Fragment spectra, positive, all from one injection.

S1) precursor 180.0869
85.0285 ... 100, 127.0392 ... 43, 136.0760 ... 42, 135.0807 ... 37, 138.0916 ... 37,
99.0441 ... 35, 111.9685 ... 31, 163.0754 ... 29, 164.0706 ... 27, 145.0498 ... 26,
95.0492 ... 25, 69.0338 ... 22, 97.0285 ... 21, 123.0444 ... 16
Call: Likely formula C6H10O5 ([M+NH4]+, ion C6H14NO5+). Eluted at 56 s.

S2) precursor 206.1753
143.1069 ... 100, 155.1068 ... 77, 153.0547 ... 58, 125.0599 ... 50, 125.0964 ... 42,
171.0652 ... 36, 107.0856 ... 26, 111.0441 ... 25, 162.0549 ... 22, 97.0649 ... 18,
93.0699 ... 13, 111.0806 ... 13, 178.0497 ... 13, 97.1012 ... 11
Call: Likely formula C10H20O3 ([M+NH4]+, ion C10H24NO3+). Eluted at 56 s.

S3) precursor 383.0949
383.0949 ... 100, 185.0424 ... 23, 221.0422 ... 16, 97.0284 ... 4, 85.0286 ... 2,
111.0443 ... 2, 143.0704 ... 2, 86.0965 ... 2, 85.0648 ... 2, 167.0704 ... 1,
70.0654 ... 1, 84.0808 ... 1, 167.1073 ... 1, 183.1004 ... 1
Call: Likely formula C15H20O10 ([M+Na]+, ion C15H20NaO10+). (p = 0.83). Eluted at 56 s.
Peak assignments: m/z 383.0949 C15H20NaO10+ (precursor); m/z 221.0422 C9H10NaO5+; m/z 185.0424 C6H10NaO5+; m/z 167.1073 C10H15O2+; m/z 167.0704 C9H11O3+; m/z 143.0704 C7H11O3+; m/z 111.0443 C6H7O2+; m/z 97.0284 C5H5O2+; m/z 85.0648 C5H9O+; m/z 85.0286 C4H5O2+

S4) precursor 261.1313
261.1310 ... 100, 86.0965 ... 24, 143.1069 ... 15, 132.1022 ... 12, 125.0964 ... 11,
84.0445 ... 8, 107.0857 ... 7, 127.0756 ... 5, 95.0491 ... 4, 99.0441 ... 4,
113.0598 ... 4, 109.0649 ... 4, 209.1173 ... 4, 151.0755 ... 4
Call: By mass alone: 132.1022 C6H14NO2+, 125.0964 C8H13O+, 109.0649 C7H9O+, 107.0857 C8H11+, 99.0441 C5H7O2+, 95.0491 C6H7O+, 86.0965 C5H12N+, 84.0445 C4H6NO+. Commonly read as 86.0965 (leucine or isoleucine immonium), 84.0445 (glutamate or glutamine fragment), though other structures fit. Eluted at 58 s.

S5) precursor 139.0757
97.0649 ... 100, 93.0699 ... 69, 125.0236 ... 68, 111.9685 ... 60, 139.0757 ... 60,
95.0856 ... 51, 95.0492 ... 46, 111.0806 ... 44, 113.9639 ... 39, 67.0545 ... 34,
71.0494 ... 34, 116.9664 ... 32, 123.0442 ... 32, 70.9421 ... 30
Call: Best ion formula, uncertain: C8H11O2+. This scan alone may not settle the call. (p = 0.79). Eluted at 58 s.
Peak assignments: m/z 139.0757 C8H11O2+ (precursor); m/z 123.0442 C7H7O2+ loss of CH4; m/z 111.0806 C7H11O+ loss of CO; m/z 97.0649 C6H9O+ loss of C2H2O; m/z 95.0856 C7H11+ loss of CO2; m/z 95.0492 C6H7O+ loss of C2H4O; m/z 93.0699 C7H9+ loss of CH2O2; m/z 71.0494 C4H7O+ loss of C4H4O; m/z 67.0545 C5H7+ loss of C3H4O2

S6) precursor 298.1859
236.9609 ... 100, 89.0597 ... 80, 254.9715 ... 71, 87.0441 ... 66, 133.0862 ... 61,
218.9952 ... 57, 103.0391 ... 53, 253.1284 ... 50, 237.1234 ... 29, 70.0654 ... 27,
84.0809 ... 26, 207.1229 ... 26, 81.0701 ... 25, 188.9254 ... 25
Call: Best ion formula, uncertain: C12H28NO7+. This scan alone may not settle the call. (p = 0.90). Eluted at 59 s.
Peak assignments: m/z 253.1284 C10H21O7+ loss of C2H7N; m/z 207.1229 C9H19O5+ loss of C3H9NO2; m/z 133.0862 C6H13O3+; m/z 103.0391 C4H7O3+; m/z 89.0597 C4H9O2+; m/z 87.0441 C4H7O2+; m/z 81.0701 C6H9+

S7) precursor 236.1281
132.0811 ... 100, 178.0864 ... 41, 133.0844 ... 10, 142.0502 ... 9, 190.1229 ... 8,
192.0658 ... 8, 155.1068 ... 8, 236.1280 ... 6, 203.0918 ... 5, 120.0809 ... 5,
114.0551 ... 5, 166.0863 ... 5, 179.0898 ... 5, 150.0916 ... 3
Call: Tentatively 2-(3-oxobutylamino)-3-phenylpropanoic acid, CC(=O)CCNC(Cc1ccccc1)C(=O)O (C13H17NO3, [M+H]+). Class: Carboxylic acids and derivatives. (p = 0.55). Eluted at 61 s.
Candidates for C13H17NO3 [M+H]+, with the chance of each: 0.55 2-(3-oxobutylamino)-3-phenylpropanoic acid, CC(=O)CCNC(Cc1ccccc1)C(=O)O; 0.45 none of these
Peak assignments: m/z 236.1280 C13H18NO3+ (precursor); m/z 192.0658 C10H10NO3+ loss of C3H8; m/z 190.1229 C12H16NO+ loss of CH2O2; m/z 178.0864 C10H12NO2+ loss of C3H6O; m/z 166.0863 C9H12NO2+ loss of C4H6O; m/z 155.1068 C9H15O2+ loss of C4H3NO; m/z 142.0502 C6H8NO3+ loss of C7H10; m/z 132.0811 C9H10N+; m/z 120.0809 C8H10N+; m/z 114.0551 C5H8NO2+

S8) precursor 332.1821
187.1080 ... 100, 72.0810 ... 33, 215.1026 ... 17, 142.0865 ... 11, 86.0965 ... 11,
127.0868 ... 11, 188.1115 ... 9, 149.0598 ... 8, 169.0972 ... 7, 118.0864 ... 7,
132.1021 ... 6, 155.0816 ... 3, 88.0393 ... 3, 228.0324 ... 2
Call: [M+H]+ of C14H25N3O6; a weak lead is Asp-Val-Val, CC(C)C(NC(=O)C(NC(=O)C(N)CC(=O)O)C(C)C)C(=O)O or something close to it. Class: Polypeptides. (p = 0.62). Eluted at 61 s.
Candidates for C14H25N3O6 [M+H]+, with the chance of each: 0.62 Asp-Val-Val, CC(C)C(NC(=O)C(NC(=O)C(N)CC(=O)O)C(C)C)C(=O)O; 0.38 none of these
Peak assignments: m/z 215.1026 C9H15N2O4+; m/z 187.1080 C8H15N2O3+; m/z 169.0972 C8H13N2O2+; m/z 149.0598 C9H9O2+; m/z 142.0865 C7H12NO2+; m/z 132.1021 C6H14NO2+; m/z 127.0868 C6H11N2O+; m/z 118.0864 C5H12NO2+; m/z 86.0965 C5H12N+; m/z 72.0810 C4H10N+

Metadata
Source: Homo sapiens
Mass spectrometer: Q Exactive
Study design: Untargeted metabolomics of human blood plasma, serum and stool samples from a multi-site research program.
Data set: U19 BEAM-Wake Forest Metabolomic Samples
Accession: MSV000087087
